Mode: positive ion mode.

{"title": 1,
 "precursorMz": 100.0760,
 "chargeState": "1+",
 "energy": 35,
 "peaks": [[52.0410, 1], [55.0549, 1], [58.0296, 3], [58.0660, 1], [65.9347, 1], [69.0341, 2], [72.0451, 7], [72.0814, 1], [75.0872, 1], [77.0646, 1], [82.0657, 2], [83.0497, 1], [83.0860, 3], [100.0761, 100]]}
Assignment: Likely formula C5H9NO ([M+H]+, ion C5H10NO+). (p = 0.87). Observed at 4.6 min.
Possible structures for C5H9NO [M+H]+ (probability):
- Butyl isocyanate, CCCCN=C=O: 0.08
- 4-ethylazetidin-2-one, CCC1CC(=O)N1: 0.07
- not listed: 0.85
Annotated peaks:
- m/z 100.0761 precursor
- m/z 83.0497 C5H7O+ (NH3 lost)
- m/z 82.0657 C5H8N+ (H2O lost)
- m/z 72.0814 C4H10N+ (CO lost)
- m/z 72.0451 C3H6NO+ (C2H4 lost)
- m/z 69.0341 C4H5O+ (CH5N lost)
- m/z 58.0660 C3H8N+ (C2H2O lost)
- m/z 58.0296 C2H4NO+ (C3H6 lost)
- m/z 55.0549 C4H7+ (CH3NO lost)

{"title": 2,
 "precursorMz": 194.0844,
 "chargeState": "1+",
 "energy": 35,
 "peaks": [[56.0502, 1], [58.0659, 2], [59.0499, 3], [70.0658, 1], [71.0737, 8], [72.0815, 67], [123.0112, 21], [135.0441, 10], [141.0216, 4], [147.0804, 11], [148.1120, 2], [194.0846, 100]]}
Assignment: Best ion formula, uncertain: C7H16NO3S+. (p = 0.77). Observed at 4.6 min.
Annotated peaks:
- m/z 194.0846 precursor
- m/z 123.0112 C3H7O3S+ (C4H9N lost)
- m/z 72.0815 C4H10N+
- m/z 59.0499 C3H7O+

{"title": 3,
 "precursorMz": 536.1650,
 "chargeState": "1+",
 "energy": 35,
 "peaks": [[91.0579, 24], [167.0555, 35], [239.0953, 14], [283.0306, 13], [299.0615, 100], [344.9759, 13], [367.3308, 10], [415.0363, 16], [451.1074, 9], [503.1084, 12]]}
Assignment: Reads as siloxane background ion. (p = 0.95). Observed at 4.6 min.

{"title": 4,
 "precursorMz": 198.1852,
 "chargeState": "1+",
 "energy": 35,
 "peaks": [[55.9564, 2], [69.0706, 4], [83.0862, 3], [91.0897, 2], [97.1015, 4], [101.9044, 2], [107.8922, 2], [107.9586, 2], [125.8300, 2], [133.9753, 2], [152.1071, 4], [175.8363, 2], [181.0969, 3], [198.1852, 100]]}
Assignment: The ion is C12H24NO+. The spectrum may be mixed. Observed at 4.6 min.

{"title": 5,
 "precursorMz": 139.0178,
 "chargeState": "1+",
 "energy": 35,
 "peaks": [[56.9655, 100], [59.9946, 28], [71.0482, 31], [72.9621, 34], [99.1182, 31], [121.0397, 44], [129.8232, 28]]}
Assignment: Likely calcium adduct ion: CaC4H7N2O+. This scan alone may not settle the call. (p = 0.90). Observed at 4.6 min.

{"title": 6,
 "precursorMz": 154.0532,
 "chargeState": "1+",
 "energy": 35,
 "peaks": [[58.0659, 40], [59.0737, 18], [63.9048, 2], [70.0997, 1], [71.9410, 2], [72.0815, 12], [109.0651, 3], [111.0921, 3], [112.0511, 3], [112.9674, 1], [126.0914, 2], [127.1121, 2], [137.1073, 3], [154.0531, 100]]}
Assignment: Formula: undetermined. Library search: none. The spectrum may be mixed. Observed at 4.6 min.

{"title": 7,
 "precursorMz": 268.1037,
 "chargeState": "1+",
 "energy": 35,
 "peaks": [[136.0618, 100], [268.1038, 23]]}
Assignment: The ion is C10H14N5O4+. This scan alone may not settle the call. (p = 0.91). Observed at 4.7 min.
Possible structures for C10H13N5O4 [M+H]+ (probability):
- 2-(hydroxymethyl)-5-(2-imino-1H-purin-9-yl)oxolane-3,4-diol, N=c1nc2c(c[nH]1)ncn2C1OC(CO)C(O)C1O: 0.11
- Adenosine, Nc1ncnc2c1ncn2C1OC(CO)C(O)C1O: 0.06
- 2-(6-aminopurin-9-yl)-5-methoxyoxolane-3,4-diol, COC1OC(n2cnc3c(N)ncnc32)C(O)C1O: 0.06
- not listed: 0.77
Annotated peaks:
- m/z 268.1038 precursor
- m/z 136.0618 C5H6N5+

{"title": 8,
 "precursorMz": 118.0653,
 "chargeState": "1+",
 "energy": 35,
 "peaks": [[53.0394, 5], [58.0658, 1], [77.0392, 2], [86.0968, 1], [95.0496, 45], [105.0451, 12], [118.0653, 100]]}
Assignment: Best ion formula, uncertain: C8H8N+. Observed at 4.7 min.

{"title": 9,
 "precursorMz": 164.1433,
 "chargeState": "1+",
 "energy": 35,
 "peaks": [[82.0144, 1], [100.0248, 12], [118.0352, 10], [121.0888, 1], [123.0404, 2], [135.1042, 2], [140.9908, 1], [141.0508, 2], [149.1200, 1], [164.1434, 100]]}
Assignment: Best ion formula, uncertain: C11H18N+. Observed at 4.7 min.

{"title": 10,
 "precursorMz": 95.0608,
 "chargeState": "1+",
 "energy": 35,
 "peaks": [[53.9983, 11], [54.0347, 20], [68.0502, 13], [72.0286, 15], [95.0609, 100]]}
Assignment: Best ion formula, uncertain: C5H7N2+. (p = 0.54) The spectrum may be mixed. Observed at 4.7 min.
Possible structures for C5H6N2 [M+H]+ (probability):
- 2-methylpyrazine, Cc1cnccn1: 0.30
- not listed: 0.70
Annotated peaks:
- m/z 95.0609 precursor
- m/z 68.0502 C4H6N+ (HCN lost)
- m/z 54.0347 C3H4N+ (C2H3N lost)

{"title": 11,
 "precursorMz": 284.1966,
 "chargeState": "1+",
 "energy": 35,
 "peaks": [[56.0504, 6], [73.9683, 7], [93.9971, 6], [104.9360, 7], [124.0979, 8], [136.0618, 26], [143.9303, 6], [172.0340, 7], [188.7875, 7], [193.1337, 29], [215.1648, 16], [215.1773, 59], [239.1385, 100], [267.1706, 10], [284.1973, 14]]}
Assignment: The ion is C14H26N3O3+. This scan alone may not settle the call. Observed at 4.7 min.

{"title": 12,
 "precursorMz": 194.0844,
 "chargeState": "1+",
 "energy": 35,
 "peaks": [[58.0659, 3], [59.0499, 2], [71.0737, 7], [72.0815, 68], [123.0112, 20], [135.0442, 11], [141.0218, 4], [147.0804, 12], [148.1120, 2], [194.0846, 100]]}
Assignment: Best ion formula, uncertain: C7H16NO3S+. (p = 0.77). Observed at 4.8 min.
Annotated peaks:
- m/z 194.0846 precursor
- m/z 123.0112 C3H7O3S+ (C4H9N lost)
- m/z 72.0815 C4H10N+
- m/z 58.0659 C3H8N+

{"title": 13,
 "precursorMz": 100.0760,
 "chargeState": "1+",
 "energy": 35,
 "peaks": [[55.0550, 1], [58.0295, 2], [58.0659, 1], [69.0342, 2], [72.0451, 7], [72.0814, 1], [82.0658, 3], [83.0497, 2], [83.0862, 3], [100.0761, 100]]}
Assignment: Likely formula C5H9NO ([M+H]+, ion C5H10NO+). (p = 0.88). Observed at 4.8 min.
Possible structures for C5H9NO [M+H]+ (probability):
- Butyl isocyanate, CCCCN=C=O: 0.17
- 4-ethylazetidin-2-one, CCC1CC(=O)N1: 0.07
- not listed: 0.76
Annotated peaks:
- m/z 100.0761 precursor
- m/z 83.0497 C5H7O+ (NH3 lost)
- m/z 82.0658 C5H8N+ (H2O lost)
- m/z 72.0814 C4H10N+ (CO lost)
- m/z 72.0451 C3H6NO+ (C2H4 lost)
- m/z 69.0342 C4H5O+ (CH5N lost)
- m/z 58.0659 C3H8N+ (C2H2O lost)
- m/z 58.0295 C2H4NO+ (C3H6 lost)
- m/z 55.0550 C4H7+ (CH3NO lost)

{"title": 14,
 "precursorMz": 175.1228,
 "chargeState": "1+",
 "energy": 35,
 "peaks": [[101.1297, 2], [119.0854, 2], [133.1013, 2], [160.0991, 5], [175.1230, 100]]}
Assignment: The ion is C11H15N2+. This scan alone may not settle the call. (p = 0.97). Observed at 4.8 min.
Annotated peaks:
- m/z 175.1230 precursor
- m/z 160.0991 C10H12N2+•
- m/z 133.1013 C10H13+ (CH2N2 lost)
- m/z 119.0854 C9H11+ (C2H4N2 lost)

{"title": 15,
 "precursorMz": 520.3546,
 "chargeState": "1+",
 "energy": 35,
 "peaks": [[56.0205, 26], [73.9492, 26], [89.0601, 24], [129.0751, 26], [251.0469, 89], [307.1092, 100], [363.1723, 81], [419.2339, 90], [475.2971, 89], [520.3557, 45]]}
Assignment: Best ion formula, uncertain: C30H51NO4P+. (p = 0.63). Observed at 4.8 min.
Possible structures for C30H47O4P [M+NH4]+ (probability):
- bis(2,4-ditert-butylphenyl) ethyl phosphate, CCOP(=O)(Oc1ccc(C(C)(C)C)cc1C(C)(C)C)Oc1ccc(C(C)(C)C)cc1C(C)(C)C: 0.37
- not listed: 0.63
Annotated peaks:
- m/z 520.3557 precursor
- m/z 475.2971 C28H44O4P+ (C2H7N lost)
- m/z 363.1723 C20H28O4P+
- m/z 307.1092 C16H20O4P+
- m/z 251.0469 C12H12O4P+

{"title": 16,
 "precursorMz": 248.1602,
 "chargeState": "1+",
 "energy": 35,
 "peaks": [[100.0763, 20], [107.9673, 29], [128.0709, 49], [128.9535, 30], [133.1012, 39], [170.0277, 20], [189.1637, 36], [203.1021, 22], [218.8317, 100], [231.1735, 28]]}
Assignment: Precursor loses C2H7N to 203.1021. Small ions: 128.0709 C6H10NO2+, 100.0763 C5H10NO+. Formula: undetermined. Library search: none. Observed at 4.8 min.

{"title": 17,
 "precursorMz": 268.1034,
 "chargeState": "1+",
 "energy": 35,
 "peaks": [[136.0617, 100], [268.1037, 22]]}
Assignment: [M+H]+ of C10H13N5O4, probably Adenosine, Nc1ncnc2c1ncn2C1OC(CO)C(O)C1O. (p = 0.81). Observed at 4.9 min.
Possible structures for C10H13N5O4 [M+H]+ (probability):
- Adenosine, Nc1ncnc2c1ncn2C1OC(CO)C(O)C1O: 0.81
- not listed: 0.19
Annotated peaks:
- m/z 268.1037 precursor
- m/z 136.0617 C5H6N5+ protonated adenine

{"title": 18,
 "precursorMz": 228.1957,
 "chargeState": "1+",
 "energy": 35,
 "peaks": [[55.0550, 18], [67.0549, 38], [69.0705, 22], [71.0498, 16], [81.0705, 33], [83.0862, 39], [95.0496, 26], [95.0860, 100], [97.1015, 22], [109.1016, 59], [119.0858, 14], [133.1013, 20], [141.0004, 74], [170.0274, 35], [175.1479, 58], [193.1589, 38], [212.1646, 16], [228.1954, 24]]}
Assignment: Likely formula C13H25NO2 ([M+H]+, ion C13H26NO2+). (p = 0.73). Observed at 4.9 min.
Possible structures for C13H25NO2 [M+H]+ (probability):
- 13-aminotridec-8-enoic acid, NCCCCC=CCCCCCCC(=O)O: 0.33
- not listed: 0.67
Annotated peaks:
- m/z 228.1954 precursor
- m/z 212.1646 C12H22NO2+ (CH4 lost)
- m/z 193.1589 C13H21O+ (H2O + NH3 lost)
- m/z 175.1479 C13H19+ (2 H2O + NH3 lost)
- m/z 133.1013 C10H13+ (C3H13NO2 lost)
- m/z 119.0858 C9H11+
- m/z 109.1016 C8H13+
- m/z 97.1015 C7H13+
- m/z 95.0860 C7H11+
- m/z 95.0496 C6H7O+
- m/z 83.0862 C6H11+
- m/z 81.0705 C6H9+
- m/z 71.0498 C4H7O+
- m/z 69.0705 C5H9+
- m/z 67.0549 C5H7+
- m/z 55.0550 C4H7+

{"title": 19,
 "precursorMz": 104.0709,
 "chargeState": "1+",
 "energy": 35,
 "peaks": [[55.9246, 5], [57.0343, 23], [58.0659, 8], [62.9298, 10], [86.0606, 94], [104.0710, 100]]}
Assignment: [M+H]+ of C4H9NO2, probably 3-aminoisobutanoic acid, CC(CN)C(=O)O. (p = 0.80). Observed at 4.9 min.
Possible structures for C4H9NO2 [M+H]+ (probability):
- 3-aminoisobutanoic acid, CC(CN)C(=O)O: 0.80
- not listed: 0.20
Annotated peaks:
- m/z 104.0710 precursor
- m/z 86.0606 C4H8NO+ (H2O lost)
- m/z 58.0659 C3H8N+ (CH2O2 lost)
- m/z 57.0343 C3H5O+ (CH5NO lost)

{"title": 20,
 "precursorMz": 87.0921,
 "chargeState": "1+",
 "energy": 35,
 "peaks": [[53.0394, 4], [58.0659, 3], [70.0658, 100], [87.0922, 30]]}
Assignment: Likely formula C4H10N2 ([M+H]+, ion C4H11N2+). (p = 0.87). Observed at 4.9 min.
Annotated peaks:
- m/z 87.0922 precursor
- m/z 70.0658 C4H8N+ (NH3 lost)

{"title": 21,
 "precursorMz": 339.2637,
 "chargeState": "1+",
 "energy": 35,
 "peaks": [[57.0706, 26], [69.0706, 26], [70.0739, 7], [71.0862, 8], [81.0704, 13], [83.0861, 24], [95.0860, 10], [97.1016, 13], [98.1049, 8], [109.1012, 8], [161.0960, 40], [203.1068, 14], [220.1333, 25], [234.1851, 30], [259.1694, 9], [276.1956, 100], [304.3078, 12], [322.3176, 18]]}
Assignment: Small ions: 109.1012 C8H13+, 97.1016 C7H13+, 95.0860 C7H11+, 83.0861 C6H11+, 81.0704 C6H9+. Formula: undetermined. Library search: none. Observed at 4.9 min.

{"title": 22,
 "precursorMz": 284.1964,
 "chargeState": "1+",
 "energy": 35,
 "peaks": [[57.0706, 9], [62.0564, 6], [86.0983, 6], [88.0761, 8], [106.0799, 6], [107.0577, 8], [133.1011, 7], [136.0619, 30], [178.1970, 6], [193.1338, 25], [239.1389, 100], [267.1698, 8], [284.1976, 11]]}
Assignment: Best ion formula, uncertain: C14H26N3O3+. (p = 0.86). Observed at 4.9 min.
Annotated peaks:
- m/z 284.1976 precursor
- m/z 239.1389 C12H19N2O3+ (C2H7N lost)
- m/z 193.1338 C11H17N2O+ (C3H9NO2 lost)
- m/z 133.1011 C10H13+
- m/z 88.0761 C4H10NO+
- m/z 57.0706 C4H9+

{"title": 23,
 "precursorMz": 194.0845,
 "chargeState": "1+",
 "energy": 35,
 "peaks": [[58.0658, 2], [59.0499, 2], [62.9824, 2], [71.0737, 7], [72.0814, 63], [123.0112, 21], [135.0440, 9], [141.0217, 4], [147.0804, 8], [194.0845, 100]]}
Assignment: Best ion formula, uncertain: C7H16NO3S+. (p = 0.77). Observed at 4.9 min.
Annotated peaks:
- m/z 194.0845 precursor
- m/z 123.0112 C3H7O3S+ (C4H9N lost)
- m/z 72.0814 C4H10N+

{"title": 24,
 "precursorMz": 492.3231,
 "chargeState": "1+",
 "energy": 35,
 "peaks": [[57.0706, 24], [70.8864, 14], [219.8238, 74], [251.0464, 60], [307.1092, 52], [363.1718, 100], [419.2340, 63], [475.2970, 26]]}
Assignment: Likely formula C28H43O4P ([M+NH4]+, ion C28H47NO4P+). Observed at 5.0 min.

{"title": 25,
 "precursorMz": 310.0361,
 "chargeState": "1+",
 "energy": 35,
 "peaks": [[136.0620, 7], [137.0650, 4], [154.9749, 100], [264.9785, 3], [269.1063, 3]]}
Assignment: Reads as inorganic or metal-containing ion. (p = 0.80). Observed at 5.0 min.

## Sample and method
MS platform: Q Exactive
Sample: method: HILIC positive mode DDA; run type: standard; material: standard mix of compounds in water; sample source: Standards; chromatography: HILIC; SeQuant ZIC- pHILIC (150 x 2.1mm,5um)
Study: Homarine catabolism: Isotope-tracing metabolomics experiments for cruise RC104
